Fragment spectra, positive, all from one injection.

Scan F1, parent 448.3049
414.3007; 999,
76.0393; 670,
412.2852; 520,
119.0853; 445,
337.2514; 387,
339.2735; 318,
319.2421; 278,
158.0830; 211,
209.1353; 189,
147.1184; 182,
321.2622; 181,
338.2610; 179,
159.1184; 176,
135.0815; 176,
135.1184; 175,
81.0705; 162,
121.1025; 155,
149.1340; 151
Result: Composition C26H42NO5+; not identified further. Class: Steroids and steroid derivatives. (p = 1.00). Elutes at 3.8 min.
Peaks:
  76.0393: C2H6NO2+
  81.0705: C6H9+
  119.0853: C9H11+
  135.0815: C9H11O+
  319.2421: C24H31+
  321.2622: C17H37O5+
  337.2514: C24H33O+
  338.2610: C24H34O+•
  412.2852: C26H38NO3+ (loss of 2 H2O)

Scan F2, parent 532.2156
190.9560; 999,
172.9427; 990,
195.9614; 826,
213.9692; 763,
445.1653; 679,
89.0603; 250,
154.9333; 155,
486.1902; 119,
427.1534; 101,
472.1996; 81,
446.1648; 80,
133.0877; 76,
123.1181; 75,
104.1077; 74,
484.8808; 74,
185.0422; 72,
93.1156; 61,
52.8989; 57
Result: By mass alone: 104.1077 C5H14NO+, 89.0603 C4H9O2+. Possible markers: 89.0603 (polyethylene glycol unit). Formula: undetermined. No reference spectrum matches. Elutes at 3.9 min.

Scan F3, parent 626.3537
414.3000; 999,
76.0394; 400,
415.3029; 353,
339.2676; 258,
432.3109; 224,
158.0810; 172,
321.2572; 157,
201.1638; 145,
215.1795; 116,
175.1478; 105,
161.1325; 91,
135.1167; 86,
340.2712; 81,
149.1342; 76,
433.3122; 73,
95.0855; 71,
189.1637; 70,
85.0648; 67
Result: [M+H]+ of C32H51NO11; a weak lead is Glycochenodeoxycholic acid 3-glucuronide, CC(CCC(=O)NCC(=O)O)C1CCC2C3C(O)CC4CC(OC5OC(C(=O)O)C(O)C(O)C5O)CCC4(C)C3CCC12C or something close to it. Class: Steroids and steroid derivatives. (p = 0.51). Elutes at 3.9 min.
Peaks:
  76.0394: C2H6NO2+
  85.0648: C5H9O+
  95.0855: C7H11+
  135.1167: C10H15+
  158.0810: C7H12NO3+
  161.1325: C12H17+
  175.1478: C13H19+
  189.1637: C14H21+
  201.1638: C15H21+
  215.1795: C16H23+
  321.2572: C24H33+
  339.2676: C24H35O+
  414.3000: C26H40NO3+
  432.3109: C26H42NO4+
Structure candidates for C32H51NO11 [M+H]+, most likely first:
  Glycochenodeoxycholic acid 3-glucuronide, CC(CCC(=O)NCC(=O)O)C1CCC2C3C(O)CC4CC(OC5OC(C(=O)O)C(O)C(O)C5O)CCC4(C)C3CCC12C, p=17%
  CC(CCC(=O)NCC(=O)O)C1CCC2C3CCC4CC(OC5OC(C(=O)O)C(O)C(O)C5O)CCC4(C)C3CC(O)C12C (in silico), p=4%
  none of these, p=79%

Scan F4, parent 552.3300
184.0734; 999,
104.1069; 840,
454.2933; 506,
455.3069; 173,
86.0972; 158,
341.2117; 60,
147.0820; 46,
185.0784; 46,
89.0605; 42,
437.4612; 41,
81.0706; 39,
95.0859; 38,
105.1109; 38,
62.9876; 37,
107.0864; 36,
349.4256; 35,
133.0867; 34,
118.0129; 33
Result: Tentatively the lipid LPC 18:2;O2 (C26H50NO9P, [M+H]+). (p = 0.86). Elutes at 3.9 min.
Peaks:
  86.0972: C5H12N+
  89.0605: C4H9O2+
  104.1069: C5H14NO+
  184.0734: C5H15NO4P+
  454.2933: C21H45NO7P+ (loss of C5H6O2)

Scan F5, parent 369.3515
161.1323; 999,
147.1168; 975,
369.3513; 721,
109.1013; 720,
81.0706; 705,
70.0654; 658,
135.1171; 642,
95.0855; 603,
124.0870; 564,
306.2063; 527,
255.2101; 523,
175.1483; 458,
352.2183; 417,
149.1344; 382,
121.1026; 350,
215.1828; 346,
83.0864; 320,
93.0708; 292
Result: By mass alone: 161.1323 C12H17+, 147.1168 C11H15+, 135.1171 C10H15+, 109.1013 C8H13+, 95.0855 C7H11+, 93.0708 C7H9+, 83.0864 C6H11+, 81.0706 C6H9+, 70.0654 C4H8N+. Possible markers: 70.0654 (proline immonium). Formula: undetermined. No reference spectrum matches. Elutes at 3.9 min.

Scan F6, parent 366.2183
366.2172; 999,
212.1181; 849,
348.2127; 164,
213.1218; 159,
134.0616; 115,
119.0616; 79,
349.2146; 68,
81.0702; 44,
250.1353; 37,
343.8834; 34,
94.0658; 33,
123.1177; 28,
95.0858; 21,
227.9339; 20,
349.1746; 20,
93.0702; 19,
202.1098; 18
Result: Likely formula C22H27N3O2 ([M+H]+, ion C22H28N3O2+). Class: Benzene and substituted derivatives. (p = 0.88). Elutes at 3.9 min.
Peaks:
  81.0702: C6H9+
  119.0616: C7H7N2+
  212.1181: C13H14N3+
  366.2172: precursor

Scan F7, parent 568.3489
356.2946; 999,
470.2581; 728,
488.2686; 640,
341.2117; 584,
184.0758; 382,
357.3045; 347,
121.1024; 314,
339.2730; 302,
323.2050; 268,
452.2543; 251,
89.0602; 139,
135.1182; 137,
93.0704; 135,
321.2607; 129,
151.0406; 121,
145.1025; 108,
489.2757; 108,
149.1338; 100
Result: By mass alone: 93.0704 C7H9+, 89.0602 C4H9O2+. Formula: undetermined. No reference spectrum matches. Elutes at 3.9 min.

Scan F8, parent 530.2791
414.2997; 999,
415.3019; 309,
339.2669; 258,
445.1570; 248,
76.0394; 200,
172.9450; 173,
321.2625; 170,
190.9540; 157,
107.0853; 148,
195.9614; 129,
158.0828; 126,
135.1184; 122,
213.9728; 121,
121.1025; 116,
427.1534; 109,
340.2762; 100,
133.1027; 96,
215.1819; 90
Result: Likely glycodeoxycholic acid 3-sulfate, CC(CCC(=O)NCC(=O)O)C1CCC2C3CCC4CC(OS(=O)(=O)O)CCC4(C)C3CC(O)C12C or a close isomer (C26H43NO8S, [M+H]+). Class: Steroids and steroid derivatives. (p = 0.76). Elutes at 4.0 min.
Peaks:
  76.0394: C2H6NO2+
  107.0853: C8H11+
  215.1819: C13H27S+
  339.2669: C24H35O+
  340.2762: C24H36O+•
Structure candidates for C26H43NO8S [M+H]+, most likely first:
  glycodeoxycholic acid 3-sulfate, CC(CCC(=O)NCC(=O)O)C1CCC2C3CCC4CC(OS(=O)(=O)O)CCC4(C)C3CC(O)C12C, p=39%
  CC(CCC(=O)NCC(=O)O)C1CCC2C3C(O)CC4CC(OS(=O)(=O)O)CCC4(C)C3CCC12C, p=14%
  none of these, p=47%

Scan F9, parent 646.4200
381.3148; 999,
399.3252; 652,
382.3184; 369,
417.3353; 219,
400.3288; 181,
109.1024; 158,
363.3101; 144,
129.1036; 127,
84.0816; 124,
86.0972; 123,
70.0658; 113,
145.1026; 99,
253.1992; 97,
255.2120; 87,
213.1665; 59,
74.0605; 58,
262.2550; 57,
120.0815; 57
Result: Ion formula probably C33H60NO11+. Elutes at 4.0 min.

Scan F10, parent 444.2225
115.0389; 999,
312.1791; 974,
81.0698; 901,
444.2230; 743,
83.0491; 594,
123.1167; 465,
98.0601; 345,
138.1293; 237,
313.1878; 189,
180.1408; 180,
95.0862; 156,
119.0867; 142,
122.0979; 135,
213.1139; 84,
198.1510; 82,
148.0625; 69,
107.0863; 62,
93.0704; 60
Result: Mass differences fit C5H8O4 to 312.1791. By mass alone: 123.1167 C9H15+, 119.0867 C9H11+, 115.0389 C5H7O3+, 107.0863 C8H11+, 95.0862 C7H11+, 93.0704 C7H9+, 81.0698 C6H9+. Formula: undetermined. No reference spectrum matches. Elutes at 4.0 min.

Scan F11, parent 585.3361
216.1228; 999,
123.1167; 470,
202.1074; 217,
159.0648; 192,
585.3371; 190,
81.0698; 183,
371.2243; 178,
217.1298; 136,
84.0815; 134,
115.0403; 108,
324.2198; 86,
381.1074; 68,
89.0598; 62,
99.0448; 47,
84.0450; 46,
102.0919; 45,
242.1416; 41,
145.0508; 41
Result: Ion formula probably C29H49N2O10+. (p = 0.58). Elutes at 4.1 min.
Peaks:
  81.0698: C6H9+
  84.0450: C4H6NO+
  84.0815: C5H10N+
  89.0598: C4H9O2+
  99.0448: C5H7O2+
  102.0919: C5H12NO+
  123.1167: C9H15+
  159.0648: C7H11O4+
  202.1074: C9H16NO4+
  216.1228: C10H18NO4+
  585.3371: precursor

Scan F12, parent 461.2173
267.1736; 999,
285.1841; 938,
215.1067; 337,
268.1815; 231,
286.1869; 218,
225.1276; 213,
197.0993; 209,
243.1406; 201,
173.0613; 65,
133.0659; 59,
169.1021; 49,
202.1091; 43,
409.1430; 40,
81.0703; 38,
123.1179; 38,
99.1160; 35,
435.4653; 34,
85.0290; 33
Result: Likely formula C25H32O8 ([M+H]+, ion C25H33O8+). (p = 0.87). Elutes at 4.2 min.
Peaks:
  133.0659: C9H9O+
  169.1021: C13H13+
  215.1067: C14H15O2+
  225.1276: C16H17O+
  267.1736: C19H23O+
  268.1815: C19H24O+•
  285.1841: C19H25O2+

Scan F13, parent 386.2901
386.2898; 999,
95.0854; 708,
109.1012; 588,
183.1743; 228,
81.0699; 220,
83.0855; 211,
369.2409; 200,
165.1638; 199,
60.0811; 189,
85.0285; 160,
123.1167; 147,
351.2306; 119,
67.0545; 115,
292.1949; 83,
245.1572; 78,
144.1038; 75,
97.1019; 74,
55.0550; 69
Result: Likely formula C21H39NO5 ([M+H]+, ion C21H40NO5+). (p = 0.81). Elutes at 4.2 min.
Peaks:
  55.0550: C4H7+
  60.0811: C3H10N+
  67.0545: C5H7+
  81.0699: C6H9+
  83.0855: C6H11+
  85.0285: C4H5O2+
  95.0854: C7H11+
  97.1019: C7H13+
  109.1012: C8H13+
  123.1167: C9H15+
  165.1638: C12H21+
  183.1743: C12H23O+
  386.2898: precursor

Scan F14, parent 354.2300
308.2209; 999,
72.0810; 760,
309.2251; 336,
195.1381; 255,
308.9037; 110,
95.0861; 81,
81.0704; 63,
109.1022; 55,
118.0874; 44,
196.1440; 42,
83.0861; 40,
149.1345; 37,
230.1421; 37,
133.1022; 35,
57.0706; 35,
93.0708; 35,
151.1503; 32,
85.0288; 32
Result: By mass alone: 109.1022 C8H13+, 95.0861 C7H11+, 81.0704 C6H9+, 72.0810 C4H10N+. Formula: undetermined. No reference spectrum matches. Elutes at 4.2 min.

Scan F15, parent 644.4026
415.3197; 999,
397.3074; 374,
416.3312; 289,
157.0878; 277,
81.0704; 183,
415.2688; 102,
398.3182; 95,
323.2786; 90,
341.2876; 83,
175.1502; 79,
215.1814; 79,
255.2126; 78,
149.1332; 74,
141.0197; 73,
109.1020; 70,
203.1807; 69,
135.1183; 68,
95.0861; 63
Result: By mass alone: 149.1332 C11H17+, 109.1020 C8H13+, 95.0861 C7H11+, 81.0704 C6H9+. Formula: undetermined. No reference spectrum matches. Elutes at 4.2 min.

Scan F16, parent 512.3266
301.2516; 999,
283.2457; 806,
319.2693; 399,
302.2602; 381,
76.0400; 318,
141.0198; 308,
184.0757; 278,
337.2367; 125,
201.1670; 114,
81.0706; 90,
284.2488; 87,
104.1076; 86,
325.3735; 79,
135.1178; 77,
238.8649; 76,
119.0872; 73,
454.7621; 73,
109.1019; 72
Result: By mass alone: 135.1178 C10H15+, 109.1019 C8H13+, 104.1076 C5H14NO+, 81.0706 C6H9+, 76.0400 C2H6NO2+. Formula: undetermined. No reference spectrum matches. Elutes at 4.3 min.

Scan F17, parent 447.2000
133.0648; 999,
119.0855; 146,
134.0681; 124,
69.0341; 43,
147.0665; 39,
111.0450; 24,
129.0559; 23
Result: Likely formula C24H30O8 ([M+H]+, ion C24H31O8+). (p = 0.89). Elutes at 4.3 min.
Peaks:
  69.0341: C4H5O+
  119.0855: C9H11+
  133.0648: C9H9O+

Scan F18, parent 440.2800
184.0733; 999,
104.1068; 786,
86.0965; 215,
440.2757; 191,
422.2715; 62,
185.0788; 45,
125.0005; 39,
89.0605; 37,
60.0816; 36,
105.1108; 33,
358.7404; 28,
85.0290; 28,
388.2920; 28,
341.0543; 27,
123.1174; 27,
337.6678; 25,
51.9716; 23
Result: Composition C20H43NO7P+; not identified further. Class: Glycerophospholipids. (p = 1.00). Elutes at 4.3 min.
Peaks:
  86.0965: C5H12N+
  104.1068: C5H14NO+
  184.0733: C5H15NO4P+
  440.2757: precursor

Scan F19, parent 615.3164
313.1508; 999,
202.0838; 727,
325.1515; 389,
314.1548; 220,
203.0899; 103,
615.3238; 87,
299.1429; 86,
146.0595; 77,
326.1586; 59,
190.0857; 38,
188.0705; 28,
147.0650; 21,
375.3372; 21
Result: Likely Urobilinogen, CCC1=C(C)C(Cc2[nH]c(Cc3[nH]c(CC4NC(=O)C(C)=C4CC)c(C)c3CCC(=O)O)c(CCC(=O)O)c2C)NC1=O (C33H44N4O6, [M+Na]+). Class: Tetrapyrroles and derivatives. (p = 0.72). Elutes at 4.4 min.
Peaks:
  146.0595: C9H8NO+
  202.0838: C10H13NNaO2+
  299.1429: C22H19O+
Structure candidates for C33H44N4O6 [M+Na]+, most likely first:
  Urobilinogen, CCC1=C(C)C(Cc2[nH]c(Cc3[nH]c(CC4NC(=O)C(C)=C4CC)c(C)c3CCC(=O)O)c(CCC(=O)O)c2C)NC1=O, p=72%
  CCC1=C(C)C(Cc2[nH]c(Cc3[nH]c(CC4NC(=O)C(CC)=C4C)c(C)c3CCC(=O)O)c(CCC(=O)O)c2C)NC1=O, p=8%
  none of these, p=20%

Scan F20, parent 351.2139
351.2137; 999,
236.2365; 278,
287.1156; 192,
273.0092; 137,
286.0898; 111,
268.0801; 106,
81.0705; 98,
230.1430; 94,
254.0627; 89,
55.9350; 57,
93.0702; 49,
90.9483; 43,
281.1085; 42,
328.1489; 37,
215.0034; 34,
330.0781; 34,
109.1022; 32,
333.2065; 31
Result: Ion formula probably C20H31O5+. A better scan would help confirm this. Elutes at 4.5 min.

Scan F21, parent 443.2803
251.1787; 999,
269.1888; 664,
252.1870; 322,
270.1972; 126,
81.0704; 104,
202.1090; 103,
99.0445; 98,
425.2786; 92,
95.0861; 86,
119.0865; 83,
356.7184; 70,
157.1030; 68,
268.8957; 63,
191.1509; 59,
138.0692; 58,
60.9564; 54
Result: By mass alone: 119.0865 C9H11+, 95.0861 C7H11+, 81.0704 C6H9+. Formula: undetermined. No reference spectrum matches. Elutes at 4.5 min.

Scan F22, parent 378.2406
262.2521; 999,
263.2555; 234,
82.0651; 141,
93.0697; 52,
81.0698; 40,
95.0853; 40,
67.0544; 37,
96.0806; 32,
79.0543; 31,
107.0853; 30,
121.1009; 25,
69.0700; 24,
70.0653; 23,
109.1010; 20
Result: Composition C18H37NO5P+; not identified further. Elutes at 4.5 min.

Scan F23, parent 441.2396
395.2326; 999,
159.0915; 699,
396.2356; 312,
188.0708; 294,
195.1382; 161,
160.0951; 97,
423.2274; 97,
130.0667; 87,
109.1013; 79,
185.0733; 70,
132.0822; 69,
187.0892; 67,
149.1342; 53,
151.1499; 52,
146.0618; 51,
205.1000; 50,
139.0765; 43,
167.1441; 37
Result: Mass differences fit CH2O2 to 395.2326. By mass alone: 159.0915 C10H11N2+, 109.1013 C8H13+. Possible markers: 159.0915 (tryptophan immonium). Formula: undetermined. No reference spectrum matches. Elutes at 4.6 min.

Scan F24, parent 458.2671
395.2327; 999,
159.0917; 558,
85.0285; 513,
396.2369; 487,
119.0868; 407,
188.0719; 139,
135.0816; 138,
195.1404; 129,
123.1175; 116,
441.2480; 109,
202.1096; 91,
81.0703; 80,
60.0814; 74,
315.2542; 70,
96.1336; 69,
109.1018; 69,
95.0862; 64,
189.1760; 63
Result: Ion formula probably C22H40N3O5S+. A better scan would help confirm this. Elutes at 4.6 min.

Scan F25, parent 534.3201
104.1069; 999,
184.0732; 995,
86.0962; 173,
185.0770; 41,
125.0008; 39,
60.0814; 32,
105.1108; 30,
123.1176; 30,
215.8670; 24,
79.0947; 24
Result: Likely the lipid PC 18:2 (C26H48NO8P, [M+H]+). (p = 0.88). Elutes at 4.6 min.
Peaks:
  86.0962: C5H12N+
  104.1069: C5H14NO+
  184.0732: C5H15NO4P+

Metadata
Organism or sample type: Homo sapiens
Instrument: Q Exactive
Preparation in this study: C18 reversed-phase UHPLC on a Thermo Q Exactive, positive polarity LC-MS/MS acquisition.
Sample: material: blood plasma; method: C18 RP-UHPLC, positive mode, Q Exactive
Dataset: ONR HumanStudy
